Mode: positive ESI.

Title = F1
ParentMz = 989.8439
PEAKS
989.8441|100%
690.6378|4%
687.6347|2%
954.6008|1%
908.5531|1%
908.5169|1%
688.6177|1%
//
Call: Tentative composition C63H114NaO6+. Another ion of the same compound would help confirm this. Retention time: 11.2 min.

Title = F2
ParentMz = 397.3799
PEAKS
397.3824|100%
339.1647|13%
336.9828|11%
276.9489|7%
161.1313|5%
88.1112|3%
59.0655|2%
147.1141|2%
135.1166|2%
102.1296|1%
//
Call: By mass alone: 135.1166 C10H15+, 88.1112 C5H14N+. No formula scored well. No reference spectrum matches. Retention time: 11.3 min.

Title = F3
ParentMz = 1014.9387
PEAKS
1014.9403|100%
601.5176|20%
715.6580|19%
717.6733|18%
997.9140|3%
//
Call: Tentative composition C65H124NO6+. Retention time: 11.6 min.
Peak formulas, by exact mass: m/z 1014.9403 C65H124NO6+ (precursor) | m/z 997.9140 C65H121O6+ loss of NH3 | m/z 717.6733 C47H89O4+ | m/z 715.6580 C47H87O4+ | m/z 601.5176 C39H69O4+

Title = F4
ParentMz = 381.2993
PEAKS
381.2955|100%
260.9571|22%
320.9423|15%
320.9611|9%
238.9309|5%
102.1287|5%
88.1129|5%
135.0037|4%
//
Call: By mass alone: 102.1287 C6H16N+, 88.1129 C5H14N+. No formula scored well. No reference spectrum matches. Retention time: 11.8 min.

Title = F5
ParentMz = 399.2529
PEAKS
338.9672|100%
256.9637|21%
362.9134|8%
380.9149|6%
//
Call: Tentative composition C18H40O7P+. Much of the strong signal is not assigned to this ion. Retention time: 12.8 min.

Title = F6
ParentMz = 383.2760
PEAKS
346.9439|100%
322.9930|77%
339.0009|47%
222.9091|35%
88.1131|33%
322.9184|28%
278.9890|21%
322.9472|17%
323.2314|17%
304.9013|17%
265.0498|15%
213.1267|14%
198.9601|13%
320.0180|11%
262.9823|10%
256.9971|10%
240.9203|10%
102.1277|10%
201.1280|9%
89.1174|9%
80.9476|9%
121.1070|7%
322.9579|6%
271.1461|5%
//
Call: By mass alone: 102.1277 C6H16N+, 88.1131 C5H14N+. No formula scored well. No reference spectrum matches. Retention time: 12.9 min.

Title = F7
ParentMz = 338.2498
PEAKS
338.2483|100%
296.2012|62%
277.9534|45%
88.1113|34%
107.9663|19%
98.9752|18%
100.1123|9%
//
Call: By mass alone: 100.1123 C6H14N+, 88.1113 C5H14N+. No formula scored well. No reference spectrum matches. Retention time: 14.3 min.

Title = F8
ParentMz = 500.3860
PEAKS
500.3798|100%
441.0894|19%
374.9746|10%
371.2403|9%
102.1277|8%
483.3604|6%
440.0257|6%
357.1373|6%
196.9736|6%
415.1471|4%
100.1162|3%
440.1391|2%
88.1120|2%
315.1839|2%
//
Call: Precursor loses NH3 to 483.3604. By mass alone: 102.1277 C6H16N+, 88.1120 C5H14N+. No formula scored well. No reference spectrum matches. Retention time: 14.4 min.

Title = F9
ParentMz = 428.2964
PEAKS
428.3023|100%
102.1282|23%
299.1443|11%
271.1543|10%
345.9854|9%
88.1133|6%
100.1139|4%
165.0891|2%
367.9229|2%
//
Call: By mass alone: 102.1282 C6H16N+, 88.1133 C5H14N+. No formula scored well. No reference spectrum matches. Retention time: 15.2 min.

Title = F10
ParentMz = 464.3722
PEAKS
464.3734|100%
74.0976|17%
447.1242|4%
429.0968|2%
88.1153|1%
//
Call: Tentative composition C28H50NO4+. Likely class: Steroids and steroid derivatives. Retention time: 15.5 min.
Peak formulas, by exact mass: m/z 464.3734 C28H50NO4+ (precursor) | m/z 74.0976 C4H12N+

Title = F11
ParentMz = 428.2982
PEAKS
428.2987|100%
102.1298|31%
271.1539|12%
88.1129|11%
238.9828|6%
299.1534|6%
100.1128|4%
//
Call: By mass alone: 100.1128 C6H14N+, 88.1129 C5H14N+. No formula scored well. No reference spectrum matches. Retention time: 16.6 min.

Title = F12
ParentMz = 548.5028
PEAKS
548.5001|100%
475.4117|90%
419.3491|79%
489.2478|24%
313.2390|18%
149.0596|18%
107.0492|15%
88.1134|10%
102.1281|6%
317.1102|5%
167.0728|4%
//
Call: [M+NH4]+ of C35H62O3; probably Irganox 1076, CCCCCCCCCCCCCCCCCCOC(=O)CCc1cc(C(C)(C)C)c(O)c(C(C)(C)C)c1 or a near isomer. Likely class: Fatty Acyls. Retention time: 16.8 min.
Peak formulas, by exact mass: m/z 548.5001 C35H66NO3+ (precursor) | m/z 475.4117 C31H55O3+ loss of C4H11N | m/z 149.0596 C9H9O2+ | m/z 107.0492 C7H7O+
Possible structures for C35H62O3 [M+NH4]+ (probability): Irganox 1076, CCCCCCCCCCCCCCCCCCOC(=O)CCc1cc(C(C)(C)C)c(O)c(C(C)(C)C)c1: 37% | octadecyl 3-(2,3-ditert-butyl-4-hydroxyphenyl)propanoate, CCCCCCCCCCCCCCCCCCOC(=O)CCc1ccc(O)c(C(C)(C)C)c1C(C)(C)C: 3% | something else: 60%

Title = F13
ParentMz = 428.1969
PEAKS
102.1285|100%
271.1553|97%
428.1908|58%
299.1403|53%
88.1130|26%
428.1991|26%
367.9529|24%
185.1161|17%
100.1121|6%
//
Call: By mass alone: 102.1285 C6H16N+, 100.1121 C6H14N+, 88.1130 C5H14N+. Ranked ion formulas (unconfirmed): C26H26N3O3+ 0.39; C24H31NO4P+ 0.14. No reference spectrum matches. Retention time: 17.5 min.

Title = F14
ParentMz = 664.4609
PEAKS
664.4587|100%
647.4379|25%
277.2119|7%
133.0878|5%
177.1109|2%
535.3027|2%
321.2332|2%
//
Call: Ion C34H66NO11+, likely [M+NH4]+ of C34H62O11; structure open. Likely class: Benzene and substituted derivatives. Retention time: 17.9 min.
Peak formulas, by exact mass: m/z 664.4587 C34H66NO11+ (precursor) | m/z 647.4379 C34H63O11+ loss of NH3
Possible structures for C34H62O11 [M+NH4]+ (probability): Oxtoxynol-10, CC(C)(C)CC(C)(C)c1ccc(OCCOCCOCCOCCOCCOCCOCCOCCOCCOCCO)cc1: 48% | something else: 52%

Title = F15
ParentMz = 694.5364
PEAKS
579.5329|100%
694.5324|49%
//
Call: Tentative composition C37H77NO8P+. This scan alone may not settle the call. Retention time: 17.9 min.

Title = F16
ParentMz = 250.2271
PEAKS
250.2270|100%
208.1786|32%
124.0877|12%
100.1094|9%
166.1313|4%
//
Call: Tentative composition C15H28N3+. This scan alone may not settle the call. Retention time: 18.4 min.

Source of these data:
Organism or sample type: Rattus norvegicus
Study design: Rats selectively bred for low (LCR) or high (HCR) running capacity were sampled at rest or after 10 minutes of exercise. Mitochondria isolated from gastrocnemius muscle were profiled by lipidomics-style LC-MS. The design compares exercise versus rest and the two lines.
Material: isolated skeletal muscle mitochondria (gastrocnemius)
Method: positive mode
Strain: low capacity runner (LCR)
Treatment: 10 minutes exercise
Title: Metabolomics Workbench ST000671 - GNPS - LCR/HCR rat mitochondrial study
